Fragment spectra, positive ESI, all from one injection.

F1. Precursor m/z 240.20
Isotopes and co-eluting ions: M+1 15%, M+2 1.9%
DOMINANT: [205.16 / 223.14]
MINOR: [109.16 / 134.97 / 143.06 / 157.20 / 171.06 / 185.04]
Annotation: Best ion formula, uncertain: C14H26NO2+. The call may need more than this one scan. Observed at 87.1 min. Collision energy 35.

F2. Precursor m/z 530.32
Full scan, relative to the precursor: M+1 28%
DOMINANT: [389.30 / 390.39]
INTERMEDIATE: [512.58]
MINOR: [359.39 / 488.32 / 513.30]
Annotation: Best ion formula, uncertain: C27H49NO7P+. The call may need more than this one scan. Observed at 86.9 min. Collision energy 35.

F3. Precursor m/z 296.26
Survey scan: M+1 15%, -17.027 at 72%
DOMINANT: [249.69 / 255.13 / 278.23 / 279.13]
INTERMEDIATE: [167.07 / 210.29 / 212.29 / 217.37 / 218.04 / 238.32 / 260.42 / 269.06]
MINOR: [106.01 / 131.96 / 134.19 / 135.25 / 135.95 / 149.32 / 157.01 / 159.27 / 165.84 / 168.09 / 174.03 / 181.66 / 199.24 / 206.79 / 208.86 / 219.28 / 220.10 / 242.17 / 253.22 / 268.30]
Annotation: Best ion formula, uncertain: C18H34NO2+. The call may need more than this one scan. Observed at 87.1 min. Collision energy 35.

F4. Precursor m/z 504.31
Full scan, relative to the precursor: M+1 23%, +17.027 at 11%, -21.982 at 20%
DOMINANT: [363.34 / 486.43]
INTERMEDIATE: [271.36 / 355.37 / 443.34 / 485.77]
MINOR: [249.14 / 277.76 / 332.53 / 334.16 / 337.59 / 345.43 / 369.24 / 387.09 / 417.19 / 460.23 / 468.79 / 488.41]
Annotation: Best ion formula, uncertain: C25H47NO7P+. The call may need more than this one scan. Observed at 86.7 min. Collision energy 35.

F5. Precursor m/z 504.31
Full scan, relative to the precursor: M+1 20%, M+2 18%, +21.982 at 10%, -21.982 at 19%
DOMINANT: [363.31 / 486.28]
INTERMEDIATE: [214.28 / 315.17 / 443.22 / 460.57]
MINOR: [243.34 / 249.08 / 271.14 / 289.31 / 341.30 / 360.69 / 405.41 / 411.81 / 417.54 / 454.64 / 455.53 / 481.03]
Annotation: Best ion formula, uncertain: C25H47NO7P+. The call may need more than this one scan. Observed at 86.7 min. Collision energy 35.

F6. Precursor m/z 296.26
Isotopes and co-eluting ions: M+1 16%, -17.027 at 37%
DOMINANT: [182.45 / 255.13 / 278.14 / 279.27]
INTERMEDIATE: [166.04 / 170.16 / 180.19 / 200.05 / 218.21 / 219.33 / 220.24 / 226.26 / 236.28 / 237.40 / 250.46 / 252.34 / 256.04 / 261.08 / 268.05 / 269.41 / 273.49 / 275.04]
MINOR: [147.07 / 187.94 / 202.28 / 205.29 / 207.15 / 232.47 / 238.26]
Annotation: Best ion formula, uncertain: C18H34NO2+. The call may need more than this one scan. Observed at 86.7 min. Collision energy 35.

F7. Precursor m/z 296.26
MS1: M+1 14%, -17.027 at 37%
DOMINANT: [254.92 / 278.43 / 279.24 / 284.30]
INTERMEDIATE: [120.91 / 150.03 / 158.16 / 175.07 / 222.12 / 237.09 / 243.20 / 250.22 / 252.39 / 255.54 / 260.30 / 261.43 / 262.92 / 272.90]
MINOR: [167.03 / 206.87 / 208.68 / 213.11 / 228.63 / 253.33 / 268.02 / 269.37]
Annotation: Best ion formula, uncertain: C18H34NO2+. The call may need more than this one scan. Observed at 86.7 min. Collision energy 35.

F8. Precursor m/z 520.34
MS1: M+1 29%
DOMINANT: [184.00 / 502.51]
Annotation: Best ion formula, uncertain: C26H51NO7P+. The call may need more than this one scan. Observed at 86.8 min. Collision energy 35.

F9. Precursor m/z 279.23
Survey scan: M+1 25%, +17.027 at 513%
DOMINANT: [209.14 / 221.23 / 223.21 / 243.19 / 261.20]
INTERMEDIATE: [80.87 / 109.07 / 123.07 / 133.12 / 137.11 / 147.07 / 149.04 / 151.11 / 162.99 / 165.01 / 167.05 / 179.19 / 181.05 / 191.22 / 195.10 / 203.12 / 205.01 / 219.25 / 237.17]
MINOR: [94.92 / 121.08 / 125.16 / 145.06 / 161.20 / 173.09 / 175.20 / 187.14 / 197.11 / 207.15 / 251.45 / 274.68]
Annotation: Best ion formula, uncertain: C18H31O2+. The call may need more than this one scan. Observed at 86.8 min. Collision energy 35.

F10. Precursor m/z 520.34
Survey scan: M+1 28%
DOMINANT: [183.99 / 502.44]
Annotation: Best ion formula, uncertain: C26H51NO7P+. The call may need more than this one scan. Observed at 86.7 min. Collision energy 35.

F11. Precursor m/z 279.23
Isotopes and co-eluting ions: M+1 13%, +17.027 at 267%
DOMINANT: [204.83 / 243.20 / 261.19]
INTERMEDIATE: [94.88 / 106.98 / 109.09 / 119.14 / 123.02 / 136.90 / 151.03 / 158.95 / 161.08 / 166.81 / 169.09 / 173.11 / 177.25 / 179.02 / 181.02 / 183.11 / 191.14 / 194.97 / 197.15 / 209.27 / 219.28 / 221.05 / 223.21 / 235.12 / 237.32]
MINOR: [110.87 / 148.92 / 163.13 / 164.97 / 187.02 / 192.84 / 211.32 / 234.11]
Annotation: Best ion formula, uncertain: C18H31O2+. The call may need more than this one scan. Observed at 86.7 min. Collision energy 35.

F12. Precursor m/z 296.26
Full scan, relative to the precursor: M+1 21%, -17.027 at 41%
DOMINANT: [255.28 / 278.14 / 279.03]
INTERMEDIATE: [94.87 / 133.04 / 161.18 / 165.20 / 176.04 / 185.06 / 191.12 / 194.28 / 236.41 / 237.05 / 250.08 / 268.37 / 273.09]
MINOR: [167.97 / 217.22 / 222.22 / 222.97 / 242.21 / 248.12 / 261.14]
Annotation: Best ion formula, uncertain: C18H34NO2+. The call may need more than this one scan. Observed at 86.7 min. Collision energy 35.

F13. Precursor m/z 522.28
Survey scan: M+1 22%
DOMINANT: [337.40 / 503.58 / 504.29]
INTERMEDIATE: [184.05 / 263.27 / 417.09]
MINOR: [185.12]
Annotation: Best ion formula, uncertain: C24H45NO9P+. The call may need more than this one scan. Observed at 86.7 min. Collision energy 35.

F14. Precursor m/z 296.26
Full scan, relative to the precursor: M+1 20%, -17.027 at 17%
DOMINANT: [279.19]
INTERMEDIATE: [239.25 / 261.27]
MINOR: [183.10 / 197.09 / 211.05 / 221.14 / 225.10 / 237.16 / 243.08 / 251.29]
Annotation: Best ion formula, uncertain: C18H34NO2+. The call may need more than this one scan. Observed at 86.9 min. Collision energy 35.

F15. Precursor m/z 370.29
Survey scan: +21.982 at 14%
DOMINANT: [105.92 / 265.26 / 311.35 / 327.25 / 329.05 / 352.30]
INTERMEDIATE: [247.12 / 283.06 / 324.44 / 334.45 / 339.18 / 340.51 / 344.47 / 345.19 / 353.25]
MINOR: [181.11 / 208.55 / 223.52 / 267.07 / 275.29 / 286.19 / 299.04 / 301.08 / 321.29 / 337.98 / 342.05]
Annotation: Best ion formula, uncertain: C21H40NO4+. The call may need more than this one scan. Observed at 87.1 min. Collision energy 35.

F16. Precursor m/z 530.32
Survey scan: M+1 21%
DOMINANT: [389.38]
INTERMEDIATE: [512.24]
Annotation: Best ion formula, uncertain: C27H49NO7P+. The call may need more than this one scan. Observed at 86.7 min. Collision energy 35.

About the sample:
Listed for the study as a whole: food metagenome, blank sample
Instrument: LTQ-FT (Thermo Fisher Scientific)
Sample: food: Cheese (Parmesan); organism: food metagenome
Title: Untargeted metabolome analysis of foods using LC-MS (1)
